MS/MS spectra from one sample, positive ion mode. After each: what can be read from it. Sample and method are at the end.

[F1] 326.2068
86.0970,19.9 [C5H12N+] / 98.0595,29.2 [C5H8NO+] / 99.9162,10.2 / 110.0736,9.3 / 116.0708,92.2 [C5H10NO2+] / 117.0703,9.5 [C9H9+] / 126.0595,18.3 / 130.0524,8.9 / 139.0839,9.0 / 140.0303,10.4 / 140.0726,8.9 / 149.0594,8.7 [C9H9O2+] / 157.1156,8.4 / 158.9975,10.6 / 162.0299,8.4 [C7H4N3O2+] / 169.0995,10.2 [C13H13+] / 181.0820,10.7 / 183.1826,9.6 / 184.1013,9.0 / 193.1541,13.9 [C8H21N2O3+] / 195.1373,12.7 [C12H19O2+] / 213.1233,100.0 [C10H17N2O3+] / 213.1577,12.2 [C11H21N2O2+] / 214.1254,17.1 / 215.1271,13.8 / 267.0294,10.9 / 303.0920,8.6 / 308.1415,8.7
Interpretation: Best ion formula, uncertain: C16H28N3O4+. Elutes at 2.5 min.
Ranked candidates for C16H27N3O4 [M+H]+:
  Ile-Pro-Pro, CCC(C)C(N)C(=O)N1CCCC1C(=O)N1CCCC1C(=O)O 37%
  Leu-Pro-Pro, CC(C)CC(N)C(=O)N1CCCC1C(=O)N1CCCC1C(=O)O 8%
  none of these 55%

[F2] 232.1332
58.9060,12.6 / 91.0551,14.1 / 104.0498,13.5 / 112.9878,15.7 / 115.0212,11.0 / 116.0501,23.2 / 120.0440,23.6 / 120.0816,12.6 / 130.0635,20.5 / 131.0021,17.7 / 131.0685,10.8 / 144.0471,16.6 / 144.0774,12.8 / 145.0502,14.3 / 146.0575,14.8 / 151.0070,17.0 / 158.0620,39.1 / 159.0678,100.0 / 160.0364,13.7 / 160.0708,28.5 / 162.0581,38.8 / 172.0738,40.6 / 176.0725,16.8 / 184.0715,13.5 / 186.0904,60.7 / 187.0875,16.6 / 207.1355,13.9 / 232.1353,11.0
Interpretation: Likely formula C14H17NO2 ([M+H]+, ion C14H18NO2+). Some main peaks are unassigned, so the spectrum may be mixed. Elutes at 4.7 min.

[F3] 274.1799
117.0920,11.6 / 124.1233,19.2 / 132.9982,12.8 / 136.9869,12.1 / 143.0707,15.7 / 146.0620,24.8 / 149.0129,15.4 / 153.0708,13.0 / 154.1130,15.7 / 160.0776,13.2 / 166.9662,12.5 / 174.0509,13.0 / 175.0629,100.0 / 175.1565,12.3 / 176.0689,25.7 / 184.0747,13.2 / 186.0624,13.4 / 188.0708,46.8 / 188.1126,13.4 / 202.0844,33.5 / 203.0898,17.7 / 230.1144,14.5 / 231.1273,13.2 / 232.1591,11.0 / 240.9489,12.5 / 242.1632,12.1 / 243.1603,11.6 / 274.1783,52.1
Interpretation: Likely formula C17H23NO2 ([M+H]+, ion C17H24NO2+). Elutes at 5.2 min.

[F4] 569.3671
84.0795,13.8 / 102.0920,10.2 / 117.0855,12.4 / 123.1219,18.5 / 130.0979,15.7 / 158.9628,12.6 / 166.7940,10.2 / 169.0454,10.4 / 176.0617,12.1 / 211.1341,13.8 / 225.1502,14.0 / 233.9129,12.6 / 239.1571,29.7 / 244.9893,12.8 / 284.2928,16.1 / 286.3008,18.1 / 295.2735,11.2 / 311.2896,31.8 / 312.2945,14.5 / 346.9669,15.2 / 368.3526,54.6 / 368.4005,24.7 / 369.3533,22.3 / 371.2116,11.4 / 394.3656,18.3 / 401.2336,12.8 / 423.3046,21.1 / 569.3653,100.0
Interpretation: Mass differences fit C6H10O4 to 423.3046. Fragments with one fitting formula: 102.0920 C5H12NO+, 84.0795 C5H10N+. Elutes at 8.5 min.

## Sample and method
Species named by the depositors: Homo sapiens
Mass spectrometer: maXis
Study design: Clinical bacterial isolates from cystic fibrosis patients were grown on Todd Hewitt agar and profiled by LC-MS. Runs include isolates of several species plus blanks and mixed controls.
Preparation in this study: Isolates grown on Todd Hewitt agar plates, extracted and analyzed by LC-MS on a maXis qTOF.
Medium: Todd Hewitt agar
Material: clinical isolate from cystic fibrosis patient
Study: CF Strains Todd Hewitt Agar
